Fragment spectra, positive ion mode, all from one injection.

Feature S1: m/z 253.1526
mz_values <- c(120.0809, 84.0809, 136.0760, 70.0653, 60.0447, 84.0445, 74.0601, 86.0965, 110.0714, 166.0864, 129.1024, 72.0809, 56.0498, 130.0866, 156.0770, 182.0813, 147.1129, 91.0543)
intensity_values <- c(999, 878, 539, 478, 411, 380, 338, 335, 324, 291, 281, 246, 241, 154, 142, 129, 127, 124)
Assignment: Tentative composition C11H22N2NaO3+. Class: Carboxylic acids and derivatives. Estimated probability 0.69. Elutes at 0.6 min.
Peak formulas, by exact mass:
56.0498 C3H6N+
60.0447 C2H6NO+
70.0653 C4H8N+
72.0809 C4H10N+
74.0601 C3H8NO+
84.0445 C4H6NO+
84.0809 C5H10N+
86.0965 C5H12N+
91.0543 C7H7+
120.0809 C8H10N+
129.1024 C6H13N2O+
130.0866 C6H12NO2+
136.0760 C8H10NO+
147.1129 C6H15N2O2+
166.0864 C9H12NO2+

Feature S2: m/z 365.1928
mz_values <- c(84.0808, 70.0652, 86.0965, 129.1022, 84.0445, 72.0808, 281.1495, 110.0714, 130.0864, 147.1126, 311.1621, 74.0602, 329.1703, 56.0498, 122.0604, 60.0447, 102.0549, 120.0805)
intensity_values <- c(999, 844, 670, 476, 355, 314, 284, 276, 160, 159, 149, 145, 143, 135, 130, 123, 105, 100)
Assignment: Likely formula C15H28N2O8 ([M+H]+, ion C15H29N2O8+). A better scan would help confirm this. Estimated probability 0.82. Elutes at 1.0 min.
Peak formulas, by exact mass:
56.0498 C3H6N+
60.0447 C2H6NO+
70.0652 C4H8N+
72.0808 C4H10N+
74.0602 C3H8NO+
84.0445 C4H6NO+
84.0808 C5H10N+
86.0965 C5H12N+
102.0549 C4H8NO2+
120.0805 C8H10N+
122.0604 C7H8NO+
129.1022 C6H13N2O+
130.0864 C6H12NO2+
147.1126 C6H15N2O2+
281.1495 C14H21N2O4+
329.1703 C15H25N2O6+

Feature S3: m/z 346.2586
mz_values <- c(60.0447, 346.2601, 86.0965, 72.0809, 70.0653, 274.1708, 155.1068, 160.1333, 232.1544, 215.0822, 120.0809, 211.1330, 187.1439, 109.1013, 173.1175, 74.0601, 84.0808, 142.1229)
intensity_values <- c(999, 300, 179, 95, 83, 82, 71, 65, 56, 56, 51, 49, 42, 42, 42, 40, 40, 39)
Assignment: Formula candidates: C18H36NO5+ (score 0.56, explains 80%). Under C18H36NO5+: peaks explained: 232.1544 C11H22NO4+, 173.1175 C9H17O3+, 160.1333 C8H18NO2+, 155.1068 C9H15O2+, 120.0809 C8H10N+, 109.1013 C8H13+, 86.0965 C5H12N+, 72.0809 C4H10N+, 70.0653 C4H8N+, 60.0447 C2H6NO+. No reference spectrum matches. Elutes at 2.5 min.

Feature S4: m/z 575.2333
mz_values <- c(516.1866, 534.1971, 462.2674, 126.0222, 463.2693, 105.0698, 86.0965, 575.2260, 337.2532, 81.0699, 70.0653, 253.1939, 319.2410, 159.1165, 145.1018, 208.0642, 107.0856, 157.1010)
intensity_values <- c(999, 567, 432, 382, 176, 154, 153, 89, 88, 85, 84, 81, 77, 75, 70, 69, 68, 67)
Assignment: By mass alone: 159.1165 C12H15+, 157.1010 C12H13+, 145.1018 C11H13+, 107.0856 C8H11+, 105.0698 C8H9+, 86.0965 C5H12N+, 81.0699 C6H9+, 70.0653 C4H8N+. Possible markers: 86.0965 (leucine or isoleucine immonium). No formula scored well. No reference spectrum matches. Elutes at 5.8 min.

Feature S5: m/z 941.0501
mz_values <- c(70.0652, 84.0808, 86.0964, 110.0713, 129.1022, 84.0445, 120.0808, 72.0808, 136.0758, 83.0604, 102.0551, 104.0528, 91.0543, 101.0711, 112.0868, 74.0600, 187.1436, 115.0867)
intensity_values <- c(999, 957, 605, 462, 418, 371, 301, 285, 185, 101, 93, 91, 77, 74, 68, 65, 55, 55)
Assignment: By mass alone: 136.0758 C8H10NO+, 129.1022 C6H13N2O+, 120.0808 C8H10N+, 115.0867 C5H11N2O+, 112.0868 C5H10N3+, 110.0713 C5H8N3+, 102.0551 C4H8NO2+, 101.0711 C4H9N2O+, 91.0543 C7H7+, 86.0964 C5H12N+, 84.0808 C5H10N+, 84.0445 C4H6NO+, 83.0604 C4H7N2+, 74.0600 C3H8NO+, 72.0808 C4H10N+, 70.0652 C4H8N+. Possible markers: 136.0758 (tyrosine immonium), 120.0808 (phenylalanine immonium), 110.0713 (histidine immonium). No formula scored well. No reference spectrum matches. Elutes at 6.1 min.

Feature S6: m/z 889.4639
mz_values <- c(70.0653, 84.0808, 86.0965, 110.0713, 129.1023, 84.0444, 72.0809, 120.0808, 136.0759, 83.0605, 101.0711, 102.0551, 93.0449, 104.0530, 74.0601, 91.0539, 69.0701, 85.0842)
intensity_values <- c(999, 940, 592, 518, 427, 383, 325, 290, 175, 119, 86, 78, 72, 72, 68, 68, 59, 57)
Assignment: By mass alone: 136.0759 C8H10NO+, 129.1023 C6H13N2O+, 120.0808 C8H10N+, 110.0713 C5H8N3+, 102.0551 C4H8NO2+, 101.0711 C4H9N2O+, 93.0449 C5H5N2+, 91.0539 C7H7+, 86.0965 C5H12N+, 84.0808 C5H10N+, 84.0444 C4H6NO+, 83.0605 C4H7N2+, 74.0601 C3H8NO+, 72.0809 C4H10N+, 70.0653 C4H8N+, 69.0701 C5H9+. Possible markers: 136.0759 (tyrosine immonium), 120.0808 (phenylalanine immonium), 110.0713 (histidine immonium). No formula scored well. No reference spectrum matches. Elutes at 6.1 min.

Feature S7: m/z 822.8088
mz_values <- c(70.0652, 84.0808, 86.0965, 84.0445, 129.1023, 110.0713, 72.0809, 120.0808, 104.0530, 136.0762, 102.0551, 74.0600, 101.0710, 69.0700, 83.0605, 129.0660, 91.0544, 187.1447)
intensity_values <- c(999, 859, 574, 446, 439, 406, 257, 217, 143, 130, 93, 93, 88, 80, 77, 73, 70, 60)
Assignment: By mass alone: 136.0762 C8H10NO+, 129.1023 C6H13N2O+, 129.0660 C5H9N2O2+, 120.0808 C8H10N+, 110.0713 C5H8N3+, 102.0551 C4H8NO2+, 101.0710 C4H9N2O+, 91.0544 C7H7+, 86.0965 C5H12N+, 84.0808 C5H10N+, 84.0445 C4H6NO+, 83.0605 C4H7N2+, 74.0600 C3H8NO+, 72.0809 C4H10N+, 70.0652 C4H8N+, 69.0700 C5H9+. Possible markers: 120.0808 (phenylalanine immonium), 110.0713 (histidine immonium), 86.0965 (leucine or isoleucine immonium). No formula scored well. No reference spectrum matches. Elutes at 6.2 min.

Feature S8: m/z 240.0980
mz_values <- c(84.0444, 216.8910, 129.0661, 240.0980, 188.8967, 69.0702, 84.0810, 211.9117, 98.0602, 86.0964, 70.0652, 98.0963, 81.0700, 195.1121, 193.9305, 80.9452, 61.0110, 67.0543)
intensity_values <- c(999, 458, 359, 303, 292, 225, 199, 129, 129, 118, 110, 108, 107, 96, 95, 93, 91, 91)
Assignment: Tentative composition C10H14N3O4+. Estimated probability 0.52. Elutes at 6.5 min.
Peak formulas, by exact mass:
67.0543 C5H7+
69.0702 C5H9+
70.0652 C4H8N+
81.0700 C6H9+
84.0444 C4H6NO+
84.0810 C5H10N+
98.0602 C5H8NO+
98.0963 C6H12N+
129.0661 C5H9N2O2+
240.0980 C10H14N3O4+ (precursor)

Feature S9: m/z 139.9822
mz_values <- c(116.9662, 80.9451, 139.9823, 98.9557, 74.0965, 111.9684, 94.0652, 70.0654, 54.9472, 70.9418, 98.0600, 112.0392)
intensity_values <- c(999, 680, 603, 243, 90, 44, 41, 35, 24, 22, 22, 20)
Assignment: Reads as inorganic or metal-containing ion. Estimated probability 0.80. Elutes at 7.5 min.

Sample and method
Sample origin: Mus musculus
Mass spectrometer: Q Exactive
Preparation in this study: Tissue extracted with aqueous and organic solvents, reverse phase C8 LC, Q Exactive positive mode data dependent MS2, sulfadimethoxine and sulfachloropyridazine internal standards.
Distance from anus: 10 cm
Time: 89 days post infection
Health: Chagas disease
Material: small intestine tissue
Setting: ileum
Treatment: Trypanosoma cruzi infection
Method: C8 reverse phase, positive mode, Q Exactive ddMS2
Title: Mice GIMap Small-Intestine Positive
Repository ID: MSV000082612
